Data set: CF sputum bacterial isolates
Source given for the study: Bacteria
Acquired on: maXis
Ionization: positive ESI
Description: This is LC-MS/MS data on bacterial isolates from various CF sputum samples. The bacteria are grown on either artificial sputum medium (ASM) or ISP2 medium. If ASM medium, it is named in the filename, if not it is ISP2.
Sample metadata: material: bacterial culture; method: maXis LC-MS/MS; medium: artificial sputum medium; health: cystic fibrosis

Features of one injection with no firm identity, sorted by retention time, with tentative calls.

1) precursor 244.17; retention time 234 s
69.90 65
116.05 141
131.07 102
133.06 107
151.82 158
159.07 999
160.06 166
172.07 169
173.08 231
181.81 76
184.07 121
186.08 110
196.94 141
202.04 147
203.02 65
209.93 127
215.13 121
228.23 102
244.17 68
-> Best ion formula, uncertain: C16H22NO+.

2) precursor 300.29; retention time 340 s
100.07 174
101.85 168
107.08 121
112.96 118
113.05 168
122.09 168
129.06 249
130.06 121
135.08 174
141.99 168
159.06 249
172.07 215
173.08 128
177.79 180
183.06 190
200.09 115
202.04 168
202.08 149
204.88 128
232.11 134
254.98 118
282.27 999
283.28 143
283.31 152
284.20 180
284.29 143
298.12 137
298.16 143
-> Best ion formula, uncertain: C18H38NO2+.

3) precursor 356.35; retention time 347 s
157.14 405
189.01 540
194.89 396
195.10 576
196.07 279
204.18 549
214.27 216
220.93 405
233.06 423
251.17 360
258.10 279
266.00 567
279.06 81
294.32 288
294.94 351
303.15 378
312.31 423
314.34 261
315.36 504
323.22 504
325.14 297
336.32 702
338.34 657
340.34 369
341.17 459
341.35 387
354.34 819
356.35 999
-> Best ion formula, uncertain: C22H46NO2+.

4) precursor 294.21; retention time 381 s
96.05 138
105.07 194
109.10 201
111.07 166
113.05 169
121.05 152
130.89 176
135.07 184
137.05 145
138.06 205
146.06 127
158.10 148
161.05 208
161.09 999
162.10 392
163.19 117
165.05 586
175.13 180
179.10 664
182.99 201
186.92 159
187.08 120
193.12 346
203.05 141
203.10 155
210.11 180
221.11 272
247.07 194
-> Best ion formula, uncertain: C17H28NO3+. This scan alone may not settle the call.

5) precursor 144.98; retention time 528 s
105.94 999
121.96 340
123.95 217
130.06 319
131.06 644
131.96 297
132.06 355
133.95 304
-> Reads as inorganic or metal-containing ion. Estimated probability 0.65.

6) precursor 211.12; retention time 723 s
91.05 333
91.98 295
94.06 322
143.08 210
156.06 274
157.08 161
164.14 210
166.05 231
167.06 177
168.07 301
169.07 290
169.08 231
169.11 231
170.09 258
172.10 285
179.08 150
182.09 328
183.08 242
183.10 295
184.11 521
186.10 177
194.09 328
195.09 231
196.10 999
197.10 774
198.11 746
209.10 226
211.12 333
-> Best ion formula, uncertain: C14H15N2+.

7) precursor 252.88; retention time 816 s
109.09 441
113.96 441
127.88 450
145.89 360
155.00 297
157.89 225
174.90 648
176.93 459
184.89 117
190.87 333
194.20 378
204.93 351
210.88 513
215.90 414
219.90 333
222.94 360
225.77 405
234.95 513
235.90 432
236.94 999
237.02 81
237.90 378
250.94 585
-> Reads as inorganic or metal-containing ion. Estimated probability 0.65.
